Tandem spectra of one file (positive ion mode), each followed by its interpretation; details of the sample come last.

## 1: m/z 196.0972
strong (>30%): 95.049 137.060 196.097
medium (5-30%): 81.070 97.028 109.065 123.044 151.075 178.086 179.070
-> Ion formula probably C10H14NO3+. A better scan would help confirm this. Estimated probability 0.90. RT = 1.8 min.
Peak assignments: m/z 196.097 C10H14NO3+ (precursor); m/z 179.070 C10H11O3+ (NH3 lost); m/z 178.086 C10H12NO2+ (H2O lost); m/z 151.075 C9H11O2+ (CH3NO lost); m/z 137.060 C8H9O2+ (C2H5NO lost); m/z 123.044 C7H7O2+ (C3H7NO lost); m/z 109.065 C7H9O+ (C3H5NO2 lost); m/z 97.028 C5H5O2+ (C5H9NO lost); m/z 95.049 C6H7O+; m/z 81.070 C6H9+

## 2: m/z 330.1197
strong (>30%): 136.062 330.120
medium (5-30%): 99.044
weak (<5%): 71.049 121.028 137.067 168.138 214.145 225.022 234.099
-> Tentative formulas, best first: C15H16N5O4+ (score 0.52, explains 83%). The first would be C15H15N5O4 as [M+H]+. Under C15H16N5O4+: fragments: 234.099 C10H12N5O2+, 136.062 C5H6N5+, 99.044 C5H7O2+, 71.049 C4H7O+. RT = 1.8 min

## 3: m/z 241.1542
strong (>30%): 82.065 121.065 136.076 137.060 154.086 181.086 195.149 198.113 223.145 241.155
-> Ion formula probably C12H21N2O3+. A better scan would help confirm this. Estimated probability 0.59. RT = 2.2 min.
Peak assignments: m/z 241.155 C12H21N2O3+ (precursor); m/z 223.145 C12H19N2O2+ (H2O lost); m/z 198.113 C10H16NO3+ (C2H5N lost); m/z 195.149 C11H19N2O+ (CH2O2 lost); m/z 181.086 C10H13O3+ (C2H8N2 lost); m/z 154.086 C8H12NO2+ (C4H9NO lost); m/z 137.060 C8H9O2+; m/z 136.076 C8H10NO+; m/z 121.065 C8H9O+; m/z 82.065 C5H8N+

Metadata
Source: Alternaria
MS platform: Q Exactive
Study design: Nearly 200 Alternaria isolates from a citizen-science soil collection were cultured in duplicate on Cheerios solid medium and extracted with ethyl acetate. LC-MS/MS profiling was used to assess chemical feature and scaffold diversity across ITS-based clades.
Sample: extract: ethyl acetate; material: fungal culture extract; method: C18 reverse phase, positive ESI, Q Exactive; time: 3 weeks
Title: Chemical and Genetic Fungal Diversity
MassIVE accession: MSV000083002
